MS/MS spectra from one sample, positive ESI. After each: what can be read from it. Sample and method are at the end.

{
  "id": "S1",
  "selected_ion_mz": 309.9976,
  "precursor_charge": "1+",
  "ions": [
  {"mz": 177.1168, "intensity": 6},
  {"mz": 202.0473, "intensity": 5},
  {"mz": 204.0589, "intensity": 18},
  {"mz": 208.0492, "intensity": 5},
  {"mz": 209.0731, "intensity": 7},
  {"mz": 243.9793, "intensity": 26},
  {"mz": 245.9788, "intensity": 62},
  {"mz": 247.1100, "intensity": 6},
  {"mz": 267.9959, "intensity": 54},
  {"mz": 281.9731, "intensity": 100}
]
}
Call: Likely inorganic or metal-containing ion. This scan alone may not settle the call. Retention 55.9 min. Collision energy 35.

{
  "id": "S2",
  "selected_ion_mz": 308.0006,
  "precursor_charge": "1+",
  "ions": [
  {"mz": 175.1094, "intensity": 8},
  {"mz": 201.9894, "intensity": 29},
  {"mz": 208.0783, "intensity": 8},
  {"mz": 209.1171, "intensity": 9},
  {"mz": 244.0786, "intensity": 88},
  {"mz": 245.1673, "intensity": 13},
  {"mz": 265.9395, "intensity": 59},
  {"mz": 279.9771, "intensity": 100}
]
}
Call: Likely inorganic or metal-containing ion. This scan alone may not settle the call. Retention 55.9 min. Collision energy 35.

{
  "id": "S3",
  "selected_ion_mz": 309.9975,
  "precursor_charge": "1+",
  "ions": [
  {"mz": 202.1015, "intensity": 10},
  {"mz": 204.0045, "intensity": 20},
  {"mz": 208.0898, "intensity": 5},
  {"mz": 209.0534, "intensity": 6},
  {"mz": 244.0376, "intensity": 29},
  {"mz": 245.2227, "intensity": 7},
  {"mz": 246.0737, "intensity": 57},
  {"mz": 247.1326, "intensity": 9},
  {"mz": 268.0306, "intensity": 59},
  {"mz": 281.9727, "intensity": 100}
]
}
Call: Likely inorganic or metal-containing ion. This scan alone may not settle the call. Retention 55.9 min. Collision energy 35.

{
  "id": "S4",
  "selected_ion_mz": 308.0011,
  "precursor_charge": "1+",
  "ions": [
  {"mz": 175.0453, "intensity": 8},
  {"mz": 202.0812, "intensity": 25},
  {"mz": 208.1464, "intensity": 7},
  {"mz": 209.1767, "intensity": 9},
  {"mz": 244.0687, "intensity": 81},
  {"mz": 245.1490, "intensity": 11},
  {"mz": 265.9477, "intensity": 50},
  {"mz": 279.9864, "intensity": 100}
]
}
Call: Likely inorganic or metal-containing ion. This scan alone may not settle the call. Retention 55.9 min. Collision energy 35.

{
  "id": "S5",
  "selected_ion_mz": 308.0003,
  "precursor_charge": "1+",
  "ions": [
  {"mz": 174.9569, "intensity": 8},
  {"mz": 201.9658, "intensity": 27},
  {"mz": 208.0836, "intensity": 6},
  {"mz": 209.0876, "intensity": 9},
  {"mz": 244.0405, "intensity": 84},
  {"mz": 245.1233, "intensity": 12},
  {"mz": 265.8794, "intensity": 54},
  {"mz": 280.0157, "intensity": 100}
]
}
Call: Likely inorganic or metal-containing ion. This scan alone may not settle the call. Retention 56.0 min. Collision energy 35.

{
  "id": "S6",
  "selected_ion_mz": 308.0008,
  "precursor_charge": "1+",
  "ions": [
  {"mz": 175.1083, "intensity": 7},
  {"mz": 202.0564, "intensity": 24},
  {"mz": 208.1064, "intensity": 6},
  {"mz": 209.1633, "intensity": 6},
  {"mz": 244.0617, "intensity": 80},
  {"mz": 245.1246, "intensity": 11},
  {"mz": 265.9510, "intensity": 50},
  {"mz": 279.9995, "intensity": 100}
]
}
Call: Likely inorganic or metal-containing ion. This scan alone may not settle the call. Retention 56.0 min. Collision energy 35.

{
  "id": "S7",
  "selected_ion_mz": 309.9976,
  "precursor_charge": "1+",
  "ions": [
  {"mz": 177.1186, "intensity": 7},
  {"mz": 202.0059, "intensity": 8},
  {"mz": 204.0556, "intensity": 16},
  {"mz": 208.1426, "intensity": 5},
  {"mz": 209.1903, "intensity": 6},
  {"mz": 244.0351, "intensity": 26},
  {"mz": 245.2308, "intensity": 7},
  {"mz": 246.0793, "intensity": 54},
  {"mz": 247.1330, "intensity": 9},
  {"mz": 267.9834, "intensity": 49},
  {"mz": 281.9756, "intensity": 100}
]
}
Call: Likely inorganic or metal-containing ion. This scan alone may not settle the call. Retention 56.0 min. Collision energy 35.

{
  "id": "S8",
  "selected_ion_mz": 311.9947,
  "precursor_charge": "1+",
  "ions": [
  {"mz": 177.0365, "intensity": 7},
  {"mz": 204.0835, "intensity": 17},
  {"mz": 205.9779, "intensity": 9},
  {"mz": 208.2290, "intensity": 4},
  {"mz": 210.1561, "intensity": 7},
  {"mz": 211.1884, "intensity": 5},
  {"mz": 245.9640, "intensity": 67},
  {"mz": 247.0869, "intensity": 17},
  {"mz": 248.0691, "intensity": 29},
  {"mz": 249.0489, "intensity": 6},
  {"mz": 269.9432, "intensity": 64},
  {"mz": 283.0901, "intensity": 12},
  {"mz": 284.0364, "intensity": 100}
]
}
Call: Likely inorganic or metal-containing ion. This scan alone may not settle the call. Retention 56.0 min. Collision energy 35.

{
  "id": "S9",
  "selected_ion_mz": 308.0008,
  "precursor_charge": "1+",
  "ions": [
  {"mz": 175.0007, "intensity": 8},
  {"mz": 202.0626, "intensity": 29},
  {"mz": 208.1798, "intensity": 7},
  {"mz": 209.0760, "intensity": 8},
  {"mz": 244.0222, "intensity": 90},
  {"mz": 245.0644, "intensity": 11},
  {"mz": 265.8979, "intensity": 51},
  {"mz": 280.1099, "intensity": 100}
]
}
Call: Likely inorganic or metal-containing ion. This scan alone may not settle the call. Retention 56.0 min. Collision energy 35.

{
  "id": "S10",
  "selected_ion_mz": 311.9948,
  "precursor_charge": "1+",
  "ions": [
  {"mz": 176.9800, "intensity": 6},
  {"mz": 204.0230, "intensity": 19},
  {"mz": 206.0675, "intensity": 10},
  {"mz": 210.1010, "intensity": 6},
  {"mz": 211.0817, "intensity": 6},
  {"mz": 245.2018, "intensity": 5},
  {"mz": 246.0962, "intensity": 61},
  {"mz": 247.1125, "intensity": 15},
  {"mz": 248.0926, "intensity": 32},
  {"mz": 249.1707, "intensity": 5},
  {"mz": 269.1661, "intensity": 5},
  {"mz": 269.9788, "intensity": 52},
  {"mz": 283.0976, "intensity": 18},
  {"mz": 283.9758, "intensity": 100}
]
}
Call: Likely inorganic or metal-containing ion. This scan alone may not settle the call. Retention 56.0 min. Collision energy 35.

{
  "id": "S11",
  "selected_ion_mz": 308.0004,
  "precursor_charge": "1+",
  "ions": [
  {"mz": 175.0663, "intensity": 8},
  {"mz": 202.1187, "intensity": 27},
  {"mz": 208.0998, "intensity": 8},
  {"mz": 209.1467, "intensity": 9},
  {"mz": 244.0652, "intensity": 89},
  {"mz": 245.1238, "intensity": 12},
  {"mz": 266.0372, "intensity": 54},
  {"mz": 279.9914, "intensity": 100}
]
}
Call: Likely inorganic or metal-containing ion. This scan alone may not settle the call. Retention 56.0 min. Collision energy 35.

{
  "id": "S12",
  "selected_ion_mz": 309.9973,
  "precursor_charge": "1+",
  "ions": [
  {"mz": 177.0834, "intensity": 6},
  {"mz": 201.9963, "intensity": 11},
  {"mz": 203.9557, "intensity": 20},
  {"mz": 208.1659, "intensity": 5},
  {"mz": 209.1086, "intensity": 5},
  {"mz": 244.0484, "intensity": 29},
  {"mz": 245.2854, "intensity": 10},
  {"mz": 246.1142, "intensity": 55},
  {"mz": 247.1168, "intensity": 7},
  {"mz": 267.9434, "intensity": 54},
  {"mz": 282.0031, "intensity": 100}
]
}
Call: Likely inorganic or metal-containing ion. This scan alone may not settle the call. Retention 56.0 min. Collision energy 35.

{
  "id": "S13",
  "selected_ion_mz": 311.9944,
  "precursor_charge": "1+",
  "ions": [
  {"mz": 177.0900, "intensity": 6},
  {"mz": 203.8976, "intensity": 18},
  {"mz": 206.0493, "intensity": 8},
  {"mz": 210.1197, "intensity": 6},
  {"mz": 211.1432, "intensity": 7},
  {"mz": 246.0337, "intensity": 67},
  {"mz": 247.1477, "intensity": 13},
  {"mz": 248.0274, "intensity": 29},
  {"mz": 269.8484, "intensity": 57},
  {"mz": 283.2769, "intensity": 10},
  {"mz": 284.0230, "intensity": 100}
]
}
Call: Likely inorganic or metal-containing ion. This scan alone may not settle the call. Retention 56.0 min. Collision energy 35.

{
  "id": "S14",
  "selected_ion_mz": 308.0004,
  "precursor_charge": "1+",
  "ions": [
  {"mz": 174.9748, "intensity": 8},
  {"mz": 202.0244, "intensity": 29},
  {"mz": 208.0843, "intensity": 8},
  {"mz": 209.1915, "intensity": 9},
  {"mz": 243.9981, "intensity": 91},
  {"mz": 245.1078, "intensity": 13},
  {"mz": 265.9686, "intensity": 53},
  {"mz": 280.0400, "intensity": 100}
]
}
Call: Likely inorganic or metal-containing ion. This scan alone may not settle the call. Retention 56.1 min. Collision energy 35.

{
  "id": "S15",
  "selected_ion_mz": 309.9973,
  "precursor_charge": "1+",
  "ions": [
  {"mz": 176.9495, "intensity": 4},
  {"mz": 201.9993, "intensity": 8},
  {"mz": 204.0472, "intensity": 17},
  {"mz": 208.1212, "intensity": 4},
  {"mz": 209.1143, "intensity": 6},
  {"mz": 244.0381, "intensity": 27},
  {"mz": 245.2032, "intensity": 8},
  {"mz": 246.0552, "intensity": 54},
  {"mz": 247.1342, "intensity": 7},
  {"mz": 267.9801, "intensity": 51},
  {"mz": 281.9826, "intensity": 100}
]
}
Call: Likely inorganic or metal-containing ion. This scan alone may not settle the call. Retention 56.1 min. Collision energy 35.

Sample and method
Organism listed for the study: Brassica oleracea var. capitata
Mass spectrometer: LTQ-FT (Thermo Fisher Scientific)
Run details: organism: Brassica oleracea var. capitata; cultivar: Kinkei201gou; tissue: leaf
Project: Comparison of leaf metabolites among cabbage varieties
